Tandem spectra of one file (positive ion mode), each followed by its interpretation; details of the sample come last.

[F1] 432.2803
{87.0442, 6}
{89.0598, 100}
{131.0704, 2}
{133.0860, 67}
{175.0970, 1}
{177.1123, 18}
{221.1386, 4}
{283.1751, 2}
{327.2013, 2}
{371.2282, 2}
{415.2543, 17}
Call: Likely Nonaethylene glycol, OCCOCCOCCOCCOCCOCCOCCOCCOCCO (C18H38O10, [M+NH4]+). Likely class: Organooxygen compounds. Elutes at 176 s.
Assigned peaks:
  87.0442 = C4H7O2+
  89.0598 = C4H9O2+ (*CCOCCO)
  133.0860 = C6H13O3+ (*CCOCCOCCO)
  177.1123 = C8H17O4+ (*CCOCCOCCOCCO)
  415.2543 = C18H39O10+ loss of NH3
Structure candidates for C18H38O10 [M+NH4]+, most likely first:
  Nonaethylene glycol, OCCOCCOCCOCCOCCOCCOCCOCCOCCO 75%
  other 25%

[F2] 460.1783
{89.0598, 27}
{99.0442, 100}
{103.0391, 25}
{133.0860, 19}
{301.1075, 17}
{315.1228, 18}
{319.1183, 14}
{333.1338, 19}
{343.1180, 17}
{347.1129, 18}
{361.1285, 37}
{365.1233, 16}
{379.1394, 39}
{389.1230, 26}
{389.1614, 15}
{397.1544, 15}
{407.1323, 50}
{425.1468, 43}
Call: Low-mass fragments fit 133.0860 C6H13O3+, 103.0391 C4H7O3+, 99.0442 C5H7O2+, 89.0598 C4H9O2+. Possible markers: 133.0860 (polyethylene glycol unit), 89.0598 (polyethylene glycol unit). No confident formula. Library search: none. Elutes at 185 s.

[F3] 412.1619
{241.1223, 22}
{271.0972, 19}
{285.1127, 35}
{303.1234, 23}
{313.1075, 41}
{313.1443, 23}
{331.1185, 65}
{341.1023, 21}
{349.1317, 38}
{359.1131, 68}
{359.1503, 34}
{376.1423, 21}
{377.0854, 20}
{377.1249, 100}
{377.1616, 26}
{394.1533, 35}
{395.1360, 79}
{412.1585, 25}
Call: Likely formula C19H22O9 ([M+NH4]+, ion C19H26NO9+). Elutes at 164 s.
Assigned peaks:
  241.1223 = C16H17O2+
  271.0972 = C16H15O4+
  285.1127 = C17H17O4+
  303.1234 = C17H19O5+
  313.1075 = C18H17O5+ loss of CH9NO4
  331.1185 = C18H19O6+ loss of CH7NO3
  341.1023 = C19H17O6+ loss of H9NO3
  359.1131 = C19H19O7+ loss of 2 H2O + NH3
  377.1249 = C19H21O8+ loss of H2O + NH3
  412.1585 = precursor

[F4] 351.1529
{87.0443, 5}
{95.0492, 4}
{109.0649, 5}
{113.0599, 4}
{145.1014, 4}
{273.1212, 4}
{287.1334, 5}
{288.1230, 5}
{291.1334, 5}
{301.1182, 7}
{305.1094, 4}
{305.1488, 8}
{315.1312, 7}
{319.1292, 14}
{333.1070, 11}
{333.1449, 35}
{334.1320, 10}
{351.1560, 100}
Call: Best ion formula, uncertain: C17H23N2O6+. Elutes at 162 s.
Assigned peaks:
  87.0443 = C4H7O2+
  95.0492 = C6H7O+
  109.0649 = C7H9O+
  113.0599 = C6H9O2+
  145.1014 = C11H13+
  273.1212 = C12H19NO6+•
  288.1230 = C16H18NO4+ loss of CH5NO2
  291.1334 = C15H19N2O4+ loss of C2H4O2
  301.1182 = C16H17N2O4+ loss of CH6O2
  305.1488 = C16H21N2O4+ loss of CH2O2
  319.1292 = C16H19N2O5+ loss of CH4O
  333.1449 = C17H21N2O5+ loss of H2O
  351.1560 = precursor

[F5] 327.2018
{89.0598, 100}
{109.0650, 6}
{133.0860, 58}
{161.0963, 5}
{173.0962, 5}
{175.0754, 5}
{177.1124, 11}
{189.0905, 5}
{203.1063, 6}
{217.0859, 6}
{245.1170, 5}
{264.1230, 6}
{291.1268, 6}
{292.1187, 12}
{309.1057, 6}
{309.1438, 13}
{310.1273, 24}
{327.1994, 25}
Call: [M+H]+ of C14H30O8; a weak lead is heptaethylene glycol, OCCOCCOCCOCCOCCOCCOCCO or something close to it. Elutes at 162 s.
Assigned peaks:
  89.0598 = C4H9O2+
  109.0650 = C7H9O+
  133.0860 = C6H13O3+
  161.0963 = C11H13O+
  173.0962 = C12H13O+
  175.0754 = C11H11O2+
  177.1124 = C8H17O4+
  327.1994 = precursor
Structure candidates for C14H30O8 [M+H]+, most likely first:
  heptaethylene glycol, OCCOCCOCCOCCOCCOCCOCCO 14%
  other 86%

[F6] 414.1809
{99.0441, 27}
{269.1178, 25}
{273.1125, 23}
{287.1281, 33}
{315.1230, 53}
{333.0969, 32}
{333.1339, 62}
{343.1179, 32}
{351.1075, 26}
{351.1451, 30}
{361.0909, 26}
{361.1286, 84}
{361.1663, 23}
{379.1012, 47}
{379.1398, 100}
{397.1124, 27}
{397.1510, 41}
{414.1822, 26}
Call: Likely metal adduct ion. Elutes at 179 s.

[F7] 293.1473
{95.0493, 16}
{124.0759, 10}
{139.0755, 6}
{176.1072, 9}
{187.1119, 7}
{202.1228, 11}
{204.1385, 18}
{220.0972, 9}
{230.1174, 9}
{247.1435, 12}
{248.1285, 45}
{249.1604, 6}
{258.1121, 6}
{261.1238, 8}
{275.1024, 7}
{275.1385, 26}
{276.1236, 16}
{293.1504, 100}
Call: Low-mass fragments fit 124.0759 C7H10NO+, 95.0493 C6H7O+. No confident formula. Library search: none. Elutes at 179 s.

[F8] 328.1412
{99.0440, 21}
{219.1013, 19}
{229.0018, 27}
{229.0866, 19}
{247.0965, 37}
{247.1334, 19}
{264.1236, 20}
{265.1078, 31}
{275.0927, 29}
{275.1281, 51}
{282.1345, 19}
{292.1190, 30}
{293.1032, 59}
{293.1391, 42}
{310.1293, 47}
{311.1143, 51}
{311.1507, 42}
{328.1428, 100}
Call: Mass differences fit NH3 to 311.1143, H2O + NH3 to 293.1032, 2 H2O to 292.1190. Low-mass fragments fit 99.0440 C5H7O2+. No confident formula. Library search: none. Elutes at 167 s.

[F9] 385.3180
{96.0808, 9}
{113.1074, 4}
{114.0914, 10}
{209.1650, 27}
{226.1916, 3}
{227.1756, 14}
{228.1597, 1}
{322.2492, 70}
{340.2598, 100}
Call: Mass differences fit C2H7N to 340.2598. Formula candidates: C20H41N4O3+ (100% of fragment height). If right, neutral C20H40N4O3, [M+H]+. Under C20H41N4O3+: peaks explained: 340.2598 C18H34N3O3+, 322.2492 C18H32N3O2+, 227.1756 C12H23N2O2+, 209.1650 C12H21N2O+, 114.0914 C6H12NO+, 96.0808 C6H10N+. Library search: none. Elutes at 173 s.

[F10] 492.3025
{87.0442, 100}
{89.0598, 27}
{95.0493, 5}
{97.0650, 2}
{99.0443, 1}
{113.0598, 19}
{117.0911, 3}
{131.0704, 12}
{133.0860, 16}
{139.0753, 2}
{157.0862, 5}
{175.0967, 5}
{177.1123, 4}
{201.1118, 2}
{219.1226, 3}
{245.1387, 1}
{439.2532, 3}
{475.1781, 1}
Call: [M+NH4]+ of C20H42O12; a weak lead is OCCOCCOCCOCCOCCOOCCOCCOCCOCCOCCO or something close to it. Elutes at 174 s.
Assigned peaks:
  87.0442 = C4H7O2+
  89.0598 = C4H9O2+
  95.0493 = C6H7O+
  113.0598 = C6H9O2+
  131.0704 = C6H11O3+
  133.0860 = C6H13O3+
  157.0862 = C8H13O3+
  175.0967 = C8H15O4+
Structure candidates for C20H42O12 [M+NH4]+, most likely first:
  OCCOCCOCCOCCOCCOOCCOCCOCCOCCOCCO 20%
  other 80%

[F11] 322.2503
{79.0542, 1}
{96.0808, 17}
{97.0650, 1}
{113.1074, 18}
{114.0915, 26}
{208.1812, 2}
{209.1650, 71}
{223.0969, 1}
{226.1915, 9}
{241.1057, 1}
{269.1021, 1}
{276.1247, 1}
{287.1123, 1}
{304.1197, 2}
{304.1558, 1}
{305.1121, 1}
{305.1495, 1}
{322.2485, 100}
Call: Best ion formula, uncertain: C18H32N3O2+. Elutes at 173 s.
Assigned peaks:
  96.0808 = C6H10N+
  113.1074 = C6H13N2+
  114.0915 = C6H12NO+
  209.1650 = C12H21N2O+
  226.1915 = C12H24N3O+ loss of C6H8O
  322.2485 = precursor

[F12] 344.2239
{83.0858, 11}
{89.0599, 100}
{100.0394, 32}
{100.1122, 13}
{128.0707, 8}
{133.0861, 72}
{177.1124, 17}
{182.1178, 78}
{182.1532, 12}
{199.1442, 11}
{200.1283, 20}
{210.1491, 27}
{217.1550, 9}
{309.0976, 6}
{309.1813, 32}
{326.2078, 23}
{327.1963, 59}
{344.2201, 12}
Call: Best ion formula, uncertain: C21H30NO3+. This spectrum alone may not be enough to confirm it. Elutes at 163 s.
Assigned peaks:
  83.0858 = C6H11+
  100.0394 = C4H6NO2+
  100.1122 = C6H14N+
  128.0707 = C6H10NO2+
  182.1178 = C10H16NO2+
  182.1532 = C11H20NO+
  200.1283 = C10H18NO3+
  210.1491 = C12H20NO2+
  327.1963 = C21H27O3+ loss of NH3
  344.2201 = precursor

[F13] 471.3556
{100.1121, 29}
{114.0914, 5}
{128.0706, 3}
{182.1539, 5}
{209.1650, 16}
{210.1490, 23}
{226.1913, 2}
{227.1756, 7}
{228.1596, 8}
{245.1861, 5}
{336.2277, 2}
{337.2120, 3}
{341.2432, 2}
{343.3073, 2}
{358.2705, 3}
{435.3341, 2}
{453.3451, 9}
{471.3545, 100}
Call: [M+H]+ of C24H46N4O5; a weak lead is NCCCCCCNC(=O)CCCCC(=O)NCCCCCCNC(=O)CCCCC(=O)O or something close to it. Elutes at 170 s.
Assigned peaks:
  100.1121 = C6H14N+
  114.0914 = C6H12NO+
  128.0706 = C6H10NO2+
  182.1539 = C11H20NO+
  209.1650 = C12H21N2O+
  210.1490 = C12H20NO2+
  226.1913 = C12H24N3O+
  227.1756 = C12H23N2O2+
  228.1596 = C12H22NO3+
  245.1861 = C12H25N2O3+
  341.2432 = C18H33N2O4+
  343.3073 = C18H39N4O2+
  358.2705 = C18H36N3O4+
  435.3341 = C24H43N4O3+ loss of 2 H2O
  453.3451 = C24H45N4O4+ loss of H2O
  471.3545 = precursor
Structure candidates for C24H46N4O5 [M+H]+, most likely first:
  NCCCCCCNC(=O)CCCCC(=O)NCCCCCCNC(=O)CCCCC(=O)O 40%
  other 60%

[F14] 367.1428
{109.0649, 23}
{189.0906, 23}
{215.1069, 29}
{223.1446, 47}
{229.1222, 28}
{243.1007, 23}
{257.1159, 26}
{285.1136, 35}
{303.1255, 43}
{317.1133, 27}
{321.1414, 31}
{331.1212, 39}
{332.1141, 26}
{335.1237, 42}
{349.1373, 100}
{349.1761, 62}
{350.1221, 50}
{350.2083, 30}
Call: Mass differences fit 2 H2O to 331.1212. Low-mass fragments fit 109.0649 C7H9O+. No confident formula. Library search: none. Elutes at 177 s.

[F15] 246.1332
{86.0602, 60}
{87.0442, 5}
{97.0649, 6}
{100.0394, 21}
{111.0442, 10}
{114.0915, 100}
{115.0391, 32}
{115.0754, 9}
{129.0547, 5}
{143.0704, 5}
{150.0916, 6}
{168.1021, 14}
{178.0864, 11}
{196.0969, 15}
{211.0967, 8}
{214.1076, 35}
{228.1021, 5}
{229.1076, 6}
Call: Likely formula C11H19NO5 ([M+H]+, ion C11H20NO5+). Likely class: Carboxylic acids and derivatives. This scan alone may not settle the call. Elutes at 180 s.
Assigned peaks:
  86.0602 = C4H8NO+
  87.0442 = C4H7O2+
  97.0649 = C6H9O+
  100.0394 = C4H6NO2+
  111.0442 = C6H7O2+
  114.0915 = C6H12NO+
  115.0391 = C5H7O3+
  115.0754 = C6H11O2+
  129.0547 = C6H9O3+
  143.0704 = C7H11O3+
  150.0916 = C9H12NO+ loss of C2H8O4
  168.1021 = C9H14NO2+ loss of C2H6O3
  178.0864 = C10H12NO2+ loss of CH8O3
  196.0969 = C10H14NO3+ loss of CH6O2
  211.0967 = C11H15O4+ loss of H2O + NH3
  214.1076 = C10H16NO4+ loss of CH4O
  229.1076 = C11H17O5+ loss of NH3
Structure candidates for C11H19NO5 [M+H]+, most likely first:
  6-[(4-methoxy-4-oxobutyl)amino]-6-oxohexanoic acid, COC(=O)CCCNC(=O)CCCCC(=O)O 15%
  other 85%

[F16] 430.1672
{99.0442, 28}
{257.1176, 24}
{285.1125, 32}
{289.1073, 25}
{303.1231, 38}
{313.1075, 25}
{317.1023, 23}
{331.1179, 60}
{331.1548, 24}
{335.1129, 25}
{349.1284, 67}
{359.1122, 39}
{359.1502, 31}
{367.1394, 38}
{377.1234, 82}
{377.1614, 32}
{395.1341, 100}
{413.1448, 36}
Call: Low-mass fragments fit 99.0442 C5H7O2+. No confident formula. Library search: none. Elutes at 182 s.

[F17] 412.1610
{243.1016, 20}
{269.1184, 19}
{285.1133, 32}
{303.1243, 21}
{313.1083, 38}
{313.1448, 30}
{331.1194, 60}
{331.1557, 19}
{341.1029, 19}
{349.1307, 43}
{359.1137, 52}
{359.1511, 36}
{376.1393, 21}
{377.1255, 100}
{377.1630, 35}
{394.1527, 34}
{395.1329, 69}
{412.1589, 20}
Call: The ion is C19H26NO9+. Elutes at 173 s.
Assigned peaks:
  243.1016 = C15H15O3+
  269.1184 = C17H17O3+
  285.1133 = C17H17O4+
  303.1243 = C17H19O5+
  313.1083 = C18H17O5+ loss of CH9NO4
  331.1194 = C18H19O6+ loss of CH7NO3
  341.1029 = C19H17O6+ loss of H9NO3
  359.1137 = C19H19O7+ loss of 2 H2O + NH3
  376.1393 = C19H22NO7+ loss of 2 H2O
  395.1329 = C19H23O9+ loss of NH3
  412.1589 = precursor

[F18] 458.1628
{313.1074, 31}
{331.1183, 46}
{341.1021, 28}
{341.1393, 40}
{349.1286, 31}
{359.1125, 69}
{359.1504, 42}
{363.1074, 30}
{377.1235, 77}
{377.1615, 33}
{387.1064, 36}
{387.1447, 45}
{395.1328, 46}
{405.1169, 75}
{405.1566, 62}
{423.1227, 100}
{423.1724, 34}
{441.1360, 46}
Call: Likely metal adduct ion. Elutes at 179 s.

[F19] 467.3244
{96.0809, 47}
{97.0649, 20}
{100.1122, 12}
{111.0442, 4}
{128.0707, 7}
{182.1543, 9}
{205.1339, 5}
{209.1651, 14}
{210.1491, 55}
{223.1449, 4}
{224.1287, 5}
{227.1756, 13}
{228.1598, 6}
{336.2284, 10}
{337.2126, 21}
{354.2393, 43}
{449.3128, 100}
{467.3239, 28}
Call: Likely formula C24H42N4O5 ([M+H]+, ion C24H43N4O5+). Elutes at 183 s.
Assigned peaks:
  96.0809 = C6H10N+
  97.0649 = C6H9O+
  100.1122 = C6H14N+
  128.0707 = C6H10NO2+
  182.1543 = C11H20NO+
  205.1339 = C12H17N2O+
  209.1651 = C12H21N2O+
  210.1491 = C12H20NO2+
  223.1449 = C12H19N2O2+
  224.1287 = C12H18NO3+
  227.1756 = C12H23N2O2+
  228.1598 = C12H22NO3+
  336.2284 = C18H30N3O3+
  337.2126 = C18H29N2O4+
  354.2393 = C18H32N3O4+
  449.3128 = C24H41N4O4+ loss of H2O
  467.3239 = precursor

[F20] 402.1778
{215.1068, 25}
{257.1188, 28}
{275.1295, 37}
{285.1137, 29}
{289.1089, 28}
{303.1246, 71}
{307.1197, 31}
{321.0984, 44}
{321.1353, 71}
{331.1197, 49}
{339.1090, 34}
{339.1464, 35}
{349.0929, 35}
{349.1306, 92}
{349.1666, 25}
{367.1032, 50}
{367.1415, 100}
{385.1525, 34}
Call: Mass differences fit NH3 to 385.1525, H2O + NH3 to 367.1415. No confident formula. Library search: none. Elutes at 185 s.

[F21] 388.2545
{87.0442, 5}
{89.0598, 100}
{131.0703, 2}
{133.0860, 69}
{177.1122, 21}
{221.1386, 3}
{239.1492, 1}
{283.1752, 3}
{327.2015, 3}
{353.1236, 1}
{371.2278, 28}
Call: [M+NH4]+ of C16H34O9; best candidate, uncertain: Octaethylene glycol, OCCOCCOCCOCCOCCOCCOCCOCCO. Elutes at 169 s.
Assigned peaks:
  87.0442 = C4H7O2+
  89.0598 = C4H9O2+
  133.0860 = C6H13O3+
  177.1122 = C8H17O4+
  371.2278 = C16H35O9+ loss of NH3
Structure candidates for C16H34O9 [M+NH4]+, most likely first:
  Octaethylene glycol, OCCOCCOCCOCCOCCOCCOCCOCCO 61%
  other 39%

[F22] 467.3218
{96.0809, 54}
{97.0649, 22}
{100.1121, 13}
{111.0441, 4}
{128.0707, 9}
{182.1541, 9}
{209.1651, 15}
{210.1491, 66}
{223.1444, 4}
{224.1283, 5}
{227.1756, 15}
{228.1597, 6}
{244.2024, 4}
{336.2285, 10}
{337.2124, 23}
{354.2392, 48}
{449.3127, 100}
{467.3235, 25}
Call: Likely formula C24H42N4O5 ([M+H]+, ion C24H43N4O5+). Elutes at 182 s.
Assigned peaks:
  96.0809 = C6H10N+
  97.0649 = C6H9O+
  100.1121 = C6H14N+
  111.0441 = C6H7O2+
  128.0707 = C6H10NO2+
  182.1541 = C11H20NO+
  209.1651 = C12H21N2O+
  210.1491 = C12H20NO2+
  223.1444 = C12H19N2O2+
  224.1283 = C12H18NO3+
  227.1756 = C12H23N2O2+
  228.1597 = C12H22NO3+
  244.2024 = C12H26N3O2+
  336.2285 = C18H30N3O3+
  337.2124 = C18H29N2O4+
  354.2392 = C18H32N3O4+
  449.3127 = C24H41N4O4+ loss of H2O
  467.3235 = precursor

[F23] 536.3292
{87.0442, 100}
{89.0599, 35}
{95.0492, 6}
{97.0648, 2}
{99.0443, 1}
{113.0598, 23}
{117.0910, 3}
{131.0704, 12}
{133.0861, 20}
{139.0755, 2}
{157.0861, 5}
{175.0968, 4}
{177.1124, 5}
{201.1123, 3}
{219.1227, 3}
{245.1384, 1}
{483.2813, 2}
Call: Likely formula C22H46O13 ([M+NH4]+, ion C22H50NO13+). Elutes at 180 s.
Assigned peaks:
  87.0442 = C4H7O2+
  89.0599 = C4H9O2+
  95.0492 = C6H7O+
  113.0598 = C6H9O2+
  131.0704 = C6H11O3+
  133.0861 = C6H13O3+
  157.0861 = C8H13O3+
  177.1124 = C8H17O4+

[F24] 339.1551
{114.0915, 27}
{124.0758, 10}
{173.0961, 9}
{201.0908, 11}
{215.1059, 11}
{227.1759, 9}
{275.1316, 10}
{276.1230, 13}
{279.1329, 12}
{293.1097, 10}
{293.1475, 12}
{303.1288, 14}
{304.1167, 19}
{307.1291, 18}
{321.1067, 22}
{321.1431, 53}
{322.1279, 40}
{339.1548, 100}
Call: The ion is C16H23N2O6+. Elutes at 161 s.
Assigned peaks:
  114.0915 = C6H12NO+
  124.0758 = C7H10NO+
  173.0961 = C12H13O+
  201.0908 = C13H13O2+
  215.1059 = C14H15O2+
  276.1230 = C15H18NO4+ loss of CH5NO2
  279.1329 = C14H19N2O4+ loss of C2H4O2
  307.1291 = C15H19N2O5+ loss of CH4O
  322.1279 = C16H20NO6+ loss of NH3
  339.1548 = precursor

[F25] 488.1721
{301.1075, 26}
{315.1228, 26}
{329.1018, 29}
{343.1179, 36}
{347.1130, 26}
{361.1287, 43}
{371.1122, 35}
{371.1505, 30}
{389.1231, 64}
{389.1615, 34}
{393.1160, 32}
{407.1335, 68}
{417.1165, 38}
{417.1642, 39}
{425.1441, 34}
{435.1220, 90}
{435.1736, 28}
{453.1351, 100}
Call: Mass differences fit H2O + NH3 to 453.1351. No confident formula. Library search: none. Elutes at 181 s.

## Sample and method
Source given for the study: environmental samples
Instrument: Q Exactive
Study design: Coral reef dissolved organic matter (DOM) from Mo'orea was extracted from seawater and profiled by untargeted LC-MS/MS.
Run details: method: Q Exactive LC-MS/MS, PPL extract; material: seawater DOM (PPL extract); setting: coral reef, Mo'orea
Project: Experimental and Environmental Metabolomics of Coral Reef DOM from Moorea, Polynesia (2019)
